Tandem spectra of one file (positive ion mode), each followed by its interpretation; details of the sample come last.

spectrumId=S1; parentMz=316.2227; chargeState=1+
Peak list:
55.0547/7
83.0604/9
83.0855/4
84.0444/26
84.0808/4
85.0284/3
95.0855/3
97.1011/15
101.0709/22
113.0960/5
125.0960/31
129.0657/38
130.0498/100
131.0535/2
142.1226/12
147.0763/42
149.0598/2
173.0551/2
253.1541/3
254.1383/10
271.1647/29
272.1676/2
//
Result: C15H30N3O4+; most likely C15H26N2O4 as [M+NH4]+. No structure assigned. Class: Carboxylic acids and derivatives. Estimated probability 0.77. It comes off at 3.2 min.
Assigned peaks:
- 271.1647 C13H23N2O4+ loss of C2H7N
- 147.0763 C5H11N2O3+ loss of C10H19NO
- 142.1226 C8H16NO+ loss of C7H14N2O3
- 130.0498 C5H8NO3+ loss of C10H22N2O
- 129.0657 C5H9N2O2+ loss of C10H21NO2
- 125.0960 C8H13O+ loss of C7H17N3O3
- 113.0960 C7H13O+
- 101.0709 C4H9N2O+
- 97.1011 C7H13+
- 84.0444 C4H6NO+
- 83.0604 C4H7N2+
- 55.0547 C4H7+

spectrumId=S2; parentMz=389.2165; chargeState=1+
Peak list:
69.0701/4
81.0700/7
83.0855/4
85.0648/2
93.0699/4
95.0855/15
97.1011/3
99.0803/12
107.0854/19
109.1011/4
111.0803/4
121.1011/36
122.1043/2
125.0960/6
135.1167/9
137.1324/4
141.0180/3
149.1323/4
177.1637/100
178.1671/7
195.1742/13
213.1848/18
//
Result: C19H33O8+; most likely C19H32O8 as [M+H]+. No structure assigned. Estimated probability 0.86. It comes off at 3.2 min.
Assigned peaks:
- 213.1848 C13H25O2+ loss of C6H8O6
- 195.1742 C13H23O+ loss of C6H10O7
- 177.1637 C13H21+
- 149.1323 C11H17+
- 137.1324 C10H17+
- 135.1167 C10H15+
- 125.0960 C8H13O+
- 121.1011 C9H13+
- 109.1011 C8H13+
- 107.0854 C8H11+
- 99.0803 C6H11O+
- 95.0855 C7H11+
- 93.0699 C7H9+
- 81.0700 C6H9+
- 69.0701 C5H9+

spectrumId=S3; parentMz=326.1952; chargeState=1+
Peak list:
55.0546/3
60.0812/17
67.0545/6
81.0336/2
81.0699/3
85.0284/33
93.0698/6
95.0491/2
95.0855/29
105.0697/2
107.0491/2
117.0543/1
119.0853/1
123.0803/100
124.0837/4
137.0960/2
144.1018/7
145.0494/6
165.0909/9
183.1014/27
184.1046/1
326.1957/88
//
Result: Tentatively the lipid CAR 10:3;O (C17H27NO5, [M+H]+). Estimated probability 0.58. It comes off at 3.2 min.
Assigned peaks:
- 326.1957 precursor
- 183.1014 C10H15O3+ loss of C7H13NO2
- 165.0909 C10H13O2+ loss of C7H15NO3
- 145.0494 C6H9O4+ loss of C11H19NO
- 144.1018 C7H14NO2+ loss of C10H14O3
- 123.0803 C8H11O+
- 95.0855 C7H11+
- 93.0698 C7H9+
- 85.0284 C4H5O2+
- 67.0545 C5H7+
- 60.0812 C3H10N+

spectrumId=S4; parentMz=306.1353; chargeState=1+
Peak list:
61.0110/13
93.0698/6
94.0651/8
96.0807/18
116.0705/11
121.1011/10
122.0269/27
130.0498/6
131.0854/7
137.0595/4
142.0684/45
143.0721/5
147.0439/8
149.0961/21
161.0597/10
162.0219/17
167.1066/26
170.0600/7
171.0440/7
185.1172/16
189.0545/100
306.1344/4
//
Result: Tentative composition C13H24NO5S+. A better scan would help confirm this. Estimated probability 0.61. It comes off at 3.2 min.
Assigned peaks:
- 306.1344 precursor
- 185.1172 C10H17O3+ loss of C3H7NO2S
- 170.0600 C11H8NO+ loss of C2H16O4S
- 167.1066 C10H15O2+ loss of C3H9NO3S
- 162.0219 C5H8NO3S+ loss of C8H16O2
- 161.0597 C10H9O2+ loss of C3H15NO3S
- 149.0961 C10H13O+ loss of C3H11NO4S
- 147.0439 C9H7O2+ loss of C4H17NO3S
- 142.0684 C7H12NS+ loss of C6H12O5
- 137.0595 C8H9O2+ loss of C5H15NO3S
- 131.0854 C10H11+ loss of C3H13NO5S
- 130.0498 C5H8NO3+ loss of C8H16O2S
- 122.0269 C3H8NO2S+ loss of C10H16O3
- 121.1011 C9H13+ loss of C4H11NO5S
- 116.0705 C5H10NO2+ loss of C8H14O3S
- 96.0807 C6H10N+
- 94.0651 C6H8N+
- 93.0698 C7H9+
- 61.0110 C2H5S+

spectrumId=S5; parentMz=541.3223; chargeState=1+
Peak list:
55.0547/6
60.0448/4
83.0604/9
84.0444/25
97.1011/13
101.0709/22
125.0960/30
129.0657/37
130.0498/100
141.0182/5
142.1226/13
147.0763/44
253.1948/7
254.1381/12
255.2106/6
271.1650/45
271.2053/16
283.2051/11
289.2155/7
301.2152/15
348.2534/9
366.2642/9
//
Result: Tentative composition C26H45N4O8+. Class: Carboxylic acids and derivatives. Estimated probability 0.85. It comes off at 3.2 min.
Assigned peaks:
- 366.2642 C21H36NO4+ loss of C5H9N3O4
- 348.2534 C21H34NO3+ loss of C5H11N3O5
- 301.2152 C20H29O2+
- 289.2155 C19H29O2+
- 283.2051 C20H27O+
- 271.2053 C19H27O+
- 271.1650 C13H23N2O4+
- 255.2106 C19H27+
- 254.1381 C13H20NO4+
- 253.1948 C19H25+
- 147.0763 C5H11N2O3+
- 142.1226 C8H16NO+
- 141.0182 C6H5O4+
- 130.0498 C5H8NO3+
- 129.0657 C5H9N2O2+
- 125.0960 C8H13O+
- 101.0709 C4H9N2O+
- 97.1011 C7H13+
- 84.0444 C4H6NO+
- 83.0604 C4H7N2+
- 60.0448 C2H6NO+
- 55.0547 C4H7+

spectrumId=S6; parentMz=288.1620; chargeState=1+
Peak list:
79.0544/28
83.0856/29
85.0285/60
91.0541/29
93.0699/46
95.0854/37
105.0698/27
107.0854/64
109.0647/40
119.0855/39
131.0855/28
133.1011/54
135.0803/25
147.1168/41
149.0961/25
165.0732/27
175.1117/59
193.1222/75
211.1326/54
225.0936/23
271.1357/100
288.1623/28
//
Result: Tentative composition C14H26NO3S+. A better scan would help confirm this. Estimated probability 0.79. It comes off at 3.2 min.
Assigned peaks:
- 288.1623 precursor
- 271.1357 C14H23O3S+ loss of NH3
- 225.0936 C12H17O2S+ loss of C2H9NO
- 211.1326 C12H19O3+ loss of C2H7NS
- 193.1222 C12H17O2+ loss of C2H9NOS
- 175.1117 C12H15O+ loss of C2H11NO2S
- 149.0961 C10H13O+ loss of C4H13NO2S
- 147.1168 C11H15+ loss of C3H11NO3S
- 135.0803 C9H11O+ loss of C5H15NO2S
- 133.1011 C10H13+ loss of C4H13NO3S
- 131.0855 C10H11+ loss of C4H15NO3S
- 119.0855 C9H11+ loss of C5H15NO3S
- 109.0647 C7H9O+ loss of C7H17NO2S
- 107.0854 C8H11+ loss of C6H15NO3S
- 105.0698 C8H9+ loss of C6H17NO3S
- 95.0854 C7H11+ loss of C7H15NO3S
- 93.0699 C7H9+ loss of C7H17NO3S
- 91.0541 C7H7+ loss of C7H19NO3S
- 85.0285 C4H5O2+
- 83.0856 C6H11+
- 79.0544 C6H7+

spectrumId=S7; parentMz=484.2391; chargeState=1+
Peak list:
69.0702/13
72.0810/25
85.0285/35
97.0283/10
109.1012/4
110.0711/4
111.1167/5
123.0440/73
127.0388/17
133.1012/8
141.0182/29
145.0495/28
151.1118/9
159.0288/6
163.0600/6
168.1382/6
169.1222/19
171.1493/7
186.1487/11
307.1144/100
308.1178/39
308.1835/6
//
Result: Tentative composition C20H38NO12+. A better scan would help confirm this. Estimated probability 0.53. It comes off at 3.2 min.
Assigned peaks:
- 186.1487 C10H20NO2+
- 169.1222 C10H17O2+
- 168.1382 C10H18NO+
- 163.0600 C6H11O5+
- 159.0288 C6H7O5+
- 151.1118 C10H15O+
- 145.0495 C6H9O4+
- 141.0182 C6H5O4+
- 133.1012 C10H13+
- 127.0388 C6H7O3+
- 123.0440 C7H7O2+
- 111.1167 C8H15+
- 109.1012 C8H13+
- 97.0283 C5H5O2+
- 85.0285 C4H5O2+
- 69.0702 C5H9+

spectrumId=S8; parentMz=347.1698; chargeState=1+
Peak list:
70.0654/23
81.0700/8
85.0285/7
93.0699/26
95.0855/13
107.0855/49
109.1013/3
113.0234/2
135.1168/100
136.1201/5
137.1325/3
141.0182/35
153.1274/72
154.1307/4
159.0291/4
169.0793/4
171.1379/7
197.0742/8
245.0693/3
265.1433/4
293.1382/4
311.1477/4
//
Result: Small ions: 171.1379 C10H19O2+, 153.1274 C10H17O+, 135.1168 C10H15+, 107.0855 C8H11+, 95.0855 C7H11+, 93.0699 C7H9+, 85.0285 C4H5O2+, 81.0700 C6H9+, 70.0654 C4H8N+. It comes off at 3.2 min.

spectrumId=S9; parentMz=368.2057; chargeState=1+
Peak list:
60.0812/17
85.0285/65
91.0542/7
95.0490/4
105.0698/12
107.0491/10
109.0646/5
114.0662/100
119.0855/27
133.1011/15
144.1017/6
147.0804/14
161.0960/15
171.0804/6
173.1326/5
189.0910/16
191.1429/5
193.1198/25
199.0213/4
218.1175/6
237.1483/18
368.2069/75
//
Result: Ion formula C19H30NO6+; adduct and structure open. Class: Fatty Acyls. Estimated probability 0.98. It comes off at 3.2 min.
Assigned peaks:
- 368.2069 precursor
- 237.1483 C14H21O3+ loss of C5H9NO3
- 218.1175 C13H16NO2+ loss of C6H14O4
- 191.1429 C13H19O+ loss of C6H11NO5
- 189.0910 C12H13O2+ loss of C7H17NO4
- 173.1326 C13H17+ loss of C6H13NO6
- 171.0804 C12H11O+ loss of C7H19NO5
- 161.0960 C11H13O+
- 147.0804 C10H11O+
- 144.1017 C7H14NO2+
- 133.1011 C10H13+
- 119.0855 C9H11+
- 109.0646 C7H9O+
- 107.0491 C7H7O+
- 105.0698 C8H9+
- 95.0490 C6H7O+
- 91.0542 C7H7+
- 85.0285 C4H5O2+
- 60.0812 C3H10N+

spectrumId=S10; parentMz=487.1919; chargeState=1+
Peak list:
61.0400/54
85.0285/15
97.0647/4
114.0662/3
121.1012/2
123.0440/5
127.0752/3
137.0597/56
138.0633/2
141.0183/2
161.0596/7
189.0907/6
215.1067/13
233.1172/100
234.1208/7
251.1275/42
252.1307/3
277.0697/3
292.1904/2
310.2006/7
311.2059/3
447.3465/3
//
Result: Ranked ion formulas (unconfirmed): C21H31N2O11+ 0.69. Assuming C21H31N2O11+: assigned ions: 310.2006 C17H28NO4+, 251.1275 C14H19O4+, 233.1172 C14H17O3+, 215.1067 C14H15O2+, 189.0907 C12H13O2+, 161.0596 C10H9O2+, 137.0597 C8H9O2+, 123.0440 C7H7O2+, 85.0285 C4H5O2+. It comes off at 3.2 min.

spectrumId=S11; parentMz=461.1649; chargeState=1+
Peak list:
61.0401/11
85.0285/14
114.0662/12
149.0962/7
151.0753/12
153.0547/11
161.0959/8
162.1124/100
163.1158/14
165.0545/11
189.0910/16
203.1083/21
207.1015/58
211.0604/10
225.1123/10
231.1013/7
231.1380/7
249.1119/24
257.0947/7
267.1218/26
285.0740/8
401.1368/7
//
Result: Tentative composition C20H29O12+. Estimated probability 0.63. It comes off at 3.2 min.
Assigned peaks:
- 267.1218 C14H19O5+ loss of C6H10O7
- 249.1119 C14H17O4+
- 231.1380 C15H19O2+
- 231.1013 C14H15O3+
- 225.1123 C12H17O4+
- 211.0604 C10H11O5+
- 207.1015 C12H15O3+
- 189.0910 C12H13O2+
- 165.0545 C9H9O3+
- 161.0959 C11H13O+
- 153.0547 C8H9O3+
- 151.0753 C9H11O2+
- 149.0962 C10H13O+
- 85.0285 C4H5O2+

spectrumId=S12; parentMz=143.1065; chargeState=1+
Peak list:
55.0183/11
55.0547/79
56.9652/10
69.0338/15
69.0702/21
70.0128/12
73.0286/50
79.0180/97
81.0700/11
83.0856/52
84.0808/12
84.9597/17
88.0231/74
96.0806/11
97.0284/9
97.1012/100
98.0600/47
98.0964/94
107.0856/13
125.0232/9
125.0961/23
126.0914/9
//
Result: Neutral losses: H2O to 125.0961, 2 H2O to 107.0856, CH2O2 to 97.1012, C2H4O2 to 83.0856. Small ions: 125.0961 C8H13O+, 98.0964 C6H12N+, 98.0600 C5H8NO+, 97.1012 C7H13+, 96.0806 C6H10N+, 84.0808 C5H10N+, 83.0856 C6H11+, 81.0700 C6H9+, 73.0286 C3H5O2+, 69.0702 C5H9+, 69.0338 C4H5O+, 55.0547 C4H7+, 55.0183 C3H3O+. It comes off at 3.3 min.

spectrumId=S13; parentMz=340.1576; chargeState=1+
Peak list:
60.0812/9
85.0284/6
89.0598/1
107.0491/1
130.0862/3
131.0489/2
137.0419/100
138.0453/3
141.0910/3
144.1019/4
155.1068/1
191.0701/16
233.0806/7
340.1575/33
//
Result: C17H26NO4S+; most likely C17H26NO4S as [M]+. No structure assigned. Estimated probability 0.76. It comes off at 3.3 min.
Assigned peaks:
- 340.1575 precursor
- 233.0806 C13H13O4+ loss of C4H13NS
- 191.0701 C11H11O3+ loss of C6H15NOS
- 137.0419 C8H9S+
- 85.0284 C4H5O2+
- 60.0812 C3H10N+
Structure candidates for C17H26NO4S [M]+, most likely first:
- CSC(CC(=O)OC(CC(=O)O)C[N+](C)(C)C)c1ccccc1 (in silico): 0.16
- none of these: 0.84

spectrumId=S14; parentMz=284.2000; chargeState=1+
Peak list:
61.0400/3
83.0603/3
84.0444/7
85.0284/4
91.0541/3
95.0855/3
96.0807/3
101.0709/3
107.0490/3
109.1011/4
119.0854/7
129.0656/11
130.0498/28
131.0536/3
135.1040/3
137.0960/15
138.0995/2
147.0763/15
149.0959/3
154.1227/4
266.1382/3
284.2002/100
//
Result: Small ions: 154.1227 C9H16NO+, 149.0959 C10H13O+, 137.0960 C9H13O+, 119.0854 C9H11+, 109.1011 C8H13+, 107.0490 C7H7O+, 96.0807 C6H10N+, 95.0855 C7H11+, 91.0541 C7H7+, 84.0444 C4H6NO+, 83.0603 C4H7N2+. It comes off at 3.3 min.

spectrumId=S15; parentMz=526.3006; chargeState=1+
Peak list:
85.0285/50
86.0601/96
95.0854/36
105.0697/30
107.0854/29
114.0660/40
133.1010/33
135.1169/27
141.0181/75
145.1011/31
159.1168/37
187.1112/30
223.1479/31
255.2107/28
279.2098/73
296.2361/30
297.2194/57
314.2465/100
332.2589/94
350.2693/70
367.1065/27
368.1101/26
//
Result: C27H44NO9+; most likely C27H43NO9 as [M+H]+. No structure assigned. Class: Steroids and steroid derivatives. Estimated probability 0.86. It comes off at 3.3 min.
Assigned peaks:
- 368.1101 C17H20O9+•
- 350.2693 C21H36NO3+ loss of C6H8O6
- 332.2589 C21H34NO2+ loss of C6H10O7
- 314.2465 C21H32NO+
- 296.2361 C21H30N+
- 279.2098 C21H27+
- 255.2107 C19H27+
- 223.1479 C17H19+
- 187.1112 C13H15O+
- 159.1168 C12H15+
- 145.1011 C11H13+
- 141.0181 C6H5O4+
- 135.1169 C10H15+
- 133.1010 C10H13+
- 107.0854 C8H11+
- 105.0697 C8H9+
- 95.0854 C7H11+
- 86.0601 C4H8NO+
- 85.0285 C4H5O2+

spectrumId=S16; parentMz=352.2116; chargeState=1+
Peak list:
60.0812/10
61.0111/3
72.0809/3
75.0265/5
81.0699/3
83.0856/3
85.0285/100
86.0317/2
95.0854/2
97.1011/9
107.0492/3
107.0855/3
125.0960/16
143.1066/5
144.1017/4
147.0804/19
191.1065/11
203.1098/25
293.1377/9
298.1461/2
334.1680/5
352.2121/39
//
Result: C19H30NO5+; most likely C19H29NO5 as [M+H]+. No structure assigned. Class: Fatty Acyls. Estimated probability 0.80. It comes off at 3.3 min.
Assigned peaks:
- 352.2121 precursor
- 293.1377 C16H21O5+ loss of C3H9N
- 191.1065 C12H15O2+ loss of C7H15NO3
- 147.0804 C10H11O+
- 143.1066 C8H15O2+
- 125.0960 C8H13O+
- 97.1011 C7H13+
- 85.0285 C4H5O2+
- 60.0812 C3H10N+

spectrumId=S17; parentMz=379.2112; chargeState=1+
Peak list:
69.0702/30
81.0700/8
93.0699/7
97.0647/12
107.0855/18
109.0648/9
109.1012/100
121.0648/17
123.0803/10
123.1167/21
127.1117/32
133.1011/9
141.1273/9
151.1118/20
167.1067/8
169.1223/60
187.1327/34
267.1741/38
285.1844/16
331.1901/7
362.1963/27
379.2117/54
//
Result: C21H31O6+; most likely C21H30O6 as [M+H]+. No structure assigned. Estimated probability 0.75. It comes off at 3.3 min.
Assigned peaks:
- 379.2117 precursor
- 331.1901 C20H27O4+ loss of CH4O2
- 285.1844 C19H25O2+ loss of C2H6O4
- 267.1741 C19H23O+ loss of C2H8O5
- 187.1327 C10H19O3+ loss of C11H12O3
- 169.1223 C10H17O2+
- 167.1067 C10H15O2+
- 151.1118 C10H15O+
- 141.1273 C9H17O+
- 133.1011 C10H13+
- 127.1117 C8H15O+
- 123.1167 C9H15+
- 123.0803 C8H11O+
- 121.0648 C8H9O+
- 109.1012 C8H13+
- 109.0648 C7H9O+
- 107.0855 C8H11+
- 97.0647 C6H9O+
- 93.0699 C7H9+
- 81.0700 C6H9+
- 69.0702 C5H9+

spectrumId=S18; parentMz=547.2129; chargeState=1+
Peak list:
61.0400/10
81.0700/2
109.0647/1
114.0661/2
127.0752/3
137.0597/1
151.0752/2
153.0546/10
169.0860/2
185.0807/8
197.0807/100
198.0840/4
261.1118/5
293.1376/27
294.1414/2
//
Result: Ranked ion formulas (unconfirmed): C23H35N2O13+ 0.66. Assuming C23H35N2O13+: main product ions: 293.1376 C16H21O5+, 261.1118 C15H17O4+, 197.0807 C10H13O4+, 185.0807 C9H13O4+, 153.0546 C8H9O3+. It comes off at 3.3 min.

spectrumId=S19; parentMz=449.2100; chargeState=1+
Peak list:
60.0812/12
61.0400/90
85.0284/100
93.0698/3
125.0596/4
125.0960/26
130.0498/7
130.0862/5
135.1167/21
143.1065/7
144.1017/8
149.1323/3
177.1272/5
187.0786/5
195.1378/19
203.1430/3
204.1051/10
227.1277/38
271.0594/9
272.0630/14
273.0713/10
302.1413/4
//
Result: Small ions: 144.1017 C7H14NO2+, 143.1065 C8H15O2+, 135.1167 C10H15+, 130.0862 C6H12NO2+, 130.0498 C5H8NO3+, 125.0960 C8H13O+, 85.0284 C4H5O2+, 60.0812 C3H10N+. Ranked ion formulas (unconfirmed): C23H33N2O5S+ 0.26. It comes off at 3.3 min.

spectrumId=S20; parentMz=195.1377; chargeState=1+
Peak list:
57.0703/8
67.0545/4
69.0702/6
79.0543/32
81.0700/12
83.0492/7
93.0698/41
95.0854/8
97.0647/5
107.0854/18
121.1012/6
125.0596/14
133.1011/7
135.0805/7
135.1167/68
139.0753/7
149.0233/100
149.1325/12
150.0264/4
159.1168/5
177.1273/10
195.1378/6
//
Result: Ion formula C12H19O2+; adduct and structure open. Estimated probability 1.00. It comes off at 3.3 min.
Assigned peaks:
- 195.1378 precursor
- 177.1273 C12H17O+ loss of H2O
- 159.1168 C12H15+ loss of 2 H2O
- 149.1325 C11H17+ loss of CH2O2
- 139.0753 C8H11O2+ loss of C4H8
- 135.1167 C10H15+ loss of C2H4O2
- 135.0805 C9H11O+ loss of C3H8O
- 133.1011 C10H13+ loss of C2H6O2
- 125.0596 C7H9O2+ loss of C5H10
- 121.1012 C9H13+ loss of C3H6O2
- 107.0854 C8H11+ loss of C4H8O2
- 97.0647 C6H9O+ loss of C6H10O
- 95.0854 C7H11+ loss of C5H8O2
- 93.0698 C7H9+ loss of C5H10O2
- 83.0492 C5H7O+ loss of C7H12O
- 81.0700 C6H9+ loss of C6H10O2
- 79.0543 C6H7+ loss of C6H12O2
- 69.0702 C5H9+ loss of C7H10O2
- 67.0545 C5H7+ loss of C7H12O2
- 57.0703 C4H9+ loss of C8H10O2

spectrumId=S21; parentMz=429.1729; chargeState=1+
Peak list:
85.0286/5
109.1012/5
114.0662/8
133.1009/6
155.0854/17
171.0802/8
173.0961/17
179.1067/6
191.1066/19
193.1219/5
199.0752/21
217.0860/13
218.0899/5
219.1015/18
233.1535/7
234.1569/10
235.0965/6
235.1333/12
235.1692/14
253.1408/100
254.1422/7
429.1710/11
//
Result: C18H30NaO10+; most likely C18H30O10 as [M+Na]+. No structure assigned. A better scan would help confirm this. Estimated probability 0.88. It comes off at 3.3 min.
Assigned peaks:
- 429.1710 precursor
- 253.1408 C12H22NaO4+ loss of C6H8O6
- 235.1692 C15H23O2+ loss of C3H7NaO8
- 235.1333 C14H19O3+ loss of C4H11NaO7
- 235.0965 C13H15O4+ loss of C5H15NaO6
- 233.1535 C15H21O2+ loss of C3H9NaO8
- 219.1015 C13H15O3+
- 217.0860 C13H13O3+
- 199.0752 C13H11O2+
- 193.1219 C12H17O2+
- 191.1066 C12H15O2+
- 179.1067 C11H15O2+
- 173.0961 C12H13O+
- 171.0802 C12H11O+
- 155.0854 C12H11+
- 133.1009 C10H13+
- 109.1012 C8H13+
- 85.0286 C4H5O2+

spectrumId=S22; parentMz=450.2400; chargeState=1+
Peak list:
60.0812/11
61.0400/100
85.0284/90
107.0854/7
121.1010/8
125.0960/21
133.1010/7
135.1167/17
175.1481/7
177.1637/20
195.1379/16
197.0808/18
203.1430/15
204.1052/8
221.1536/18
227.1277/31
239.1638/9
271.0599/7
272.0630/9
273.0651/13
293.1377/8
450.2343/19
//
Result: Small ions: 135.1167 C10H15+, 133.1010 C10H13+, 125.0960 C8H13O+, 121.1010 C9H13+, 107.0854 C8H11+, 85.0284 C4H5O2+, 60.0812 C3H10N+. It comes off at 3.3 min.

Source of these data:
Sample origin: Homo sapiens
Mass spectrometer: Q Exactive
Preparation in this study: Urine analyzed by C18 reversed-phase UHPLC on a Q Exactive mass spectrometer in positive ionization mode.
Run details: material: urine; clinical group: type 1 diabetes; method: C18 RP-UHPLC positive mode, Q Exactive
Study: SEED Grants - - Urine
Tags: GNPS, Urine, SEED Grants, Metabolomics
